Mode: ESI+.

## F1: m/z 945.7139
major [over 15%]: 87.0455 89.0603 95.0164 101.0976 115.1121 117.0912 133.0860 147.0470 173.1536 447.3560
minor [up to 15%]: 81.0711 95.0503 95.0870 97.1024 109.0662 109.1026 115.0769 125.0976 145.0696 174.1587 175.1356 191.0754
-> Fragments with one fitting formula: 173.1536 C10H21O2+, 133.0860 C6H13O3+, 117.0912 C6H13O2+, 115.1121 C7H15O+, 89.0603 C4H9O2+. Often a marker: 133.0860 (polyethylene glycol unit), 89.0603 (polyethylene glycol unit); isomers are possible. Retention 6.0 min.

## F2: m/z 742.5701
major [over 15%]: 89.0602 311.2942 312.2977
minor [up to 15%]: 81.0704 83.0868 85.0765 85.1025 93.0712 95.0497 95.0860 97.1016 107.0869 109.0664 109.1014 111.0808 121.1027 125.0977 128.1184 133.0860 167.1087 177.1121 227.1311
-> [M+NH4]+ of C38H76O12; a weak lead is CCCCCCCCCCCCCCCCCC(=O)OCCOCCOCCOCCOCCOCCOCCOCCOCCOCCO or something close to it. Likely class: Fatty Acyls. Retention 6.0 min.
Possible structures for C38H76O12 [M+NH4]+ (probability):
0.64 CCCCCCCCCCCCCCCCCC(=O)OCCOCCOCCOCCOCCOCCOCCOCCOCCOCCO
0.36 none of these
Peak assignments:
81.0704: C6H9+
89.0602: C4H9O2+
95.0860: C7H11+
133.0860: C6H13O3+
311.2942: C20H39O2+

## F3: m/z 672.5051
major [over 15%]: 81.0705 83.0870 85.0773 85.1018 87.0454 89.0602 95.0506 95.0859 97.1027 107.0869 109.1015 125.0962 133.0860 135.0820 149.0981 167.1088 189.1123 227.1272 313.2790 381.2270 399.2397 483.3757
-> Tentative composition C37H70NO9+. Retention 6.2 min.
Peak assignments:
81.0705: C6H9+
85.1018: C6H13+
95.0859: C7H11+
109.1015: C8H13+
189.1123: C9H17O4+
227.1272: C12H19O4+

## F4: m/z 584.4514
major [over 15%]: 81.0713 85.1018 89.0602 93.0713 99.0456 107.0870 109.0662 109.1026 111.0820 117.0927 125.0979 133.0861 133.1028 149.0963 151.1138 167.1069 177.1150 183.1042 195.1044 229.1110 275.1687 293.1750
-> Tentative formulas, best first: C33H62NO7+ (53% of fragment height). Fragments with one fitting formula: 167.1069 C10H15O2+, 133.0861 C6H13O3+, 89.0602 C4H9O2+, 85.1018 C6H13+. Often a marker: 133.0861 (polyethylene glycol unit), 89.0602 (polyethylene glycol unit); isomers are possible. Retention 6.2 min.

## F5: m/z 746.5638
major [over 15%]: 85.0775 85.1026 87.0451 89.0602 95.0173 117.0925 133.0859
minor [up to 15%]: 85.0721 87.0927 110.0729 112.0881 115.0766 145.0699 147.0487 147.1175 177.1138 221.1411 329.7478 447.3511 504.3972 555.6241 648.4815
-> Tentative composition C37H80NO13+. Retention 6.4 min.
Possible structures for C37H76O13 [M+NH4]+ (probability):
0.14 CCCCCCCCCCCCCOCCOCCOCCOCCOCCOCCOCCOCCOCCOCCOCCOCCO
0.86 none of these
Peak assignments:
87.0451: C4H7O2+
89.0602: C4H9O2+
133.0859: C6H13O3+
147.1175: C11H15+

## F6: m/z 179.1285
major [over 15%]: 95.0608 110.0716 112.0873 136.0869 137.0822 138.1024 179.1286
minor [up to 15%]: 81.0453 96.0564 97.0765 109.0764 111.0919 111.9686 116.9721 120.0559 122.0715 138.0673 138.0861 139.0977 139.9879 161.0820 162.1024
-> Ion C9H15N4+, likely [M+H]+ of C9H14N4; structure open. Retention 6.7 min.
Peak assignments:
81.0453: C4H5N2+
95.0608: C5H7N2+
96.0564: C4H6N3+
97.0765: C5H9N2+
109.0764: C6H9N2+
110.0716: C5H8N3+
111.0919: C6H11N2+
112.0873: C5H10N3+
120.0559: C6H6N3+
122.0715: C6H8N3+
136.0869: C7H10N3+
137.0822: C6H9N4+
138.1024: C7H12N3+
139.0977: C6H11N4+
162.1024: C9H12N3+
179.1286: C9H15N4+ (precursor)

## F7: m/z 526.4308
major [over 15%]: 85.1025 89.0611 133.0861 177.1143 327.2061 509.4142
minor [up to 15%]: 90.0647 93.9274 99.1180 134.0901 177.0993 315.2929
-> Tentative composition C27H60NO8+. The call may need more than this one scan. Retention 6.8 min.

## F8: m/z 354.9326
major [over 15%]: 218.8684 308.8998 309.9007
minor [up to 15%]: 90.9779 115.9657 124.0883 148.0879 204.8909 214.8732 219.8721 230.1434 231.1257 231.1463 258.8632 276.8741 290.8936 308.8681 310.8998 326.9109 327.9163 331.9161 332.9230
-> Likely inorganic or metal-containing ion. Retention 7.8 min.

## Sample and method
Source given for the study: environmental samples
Instrument: Q-Exactive
Preparation in this study: Swabs of environmental surfaces, extracted and analysed by untargeted LC-MS/MS on a Q-Exactive.
Material: environmental swab
Setting: human habitat
Dataset: MS Human Habitat Group 2
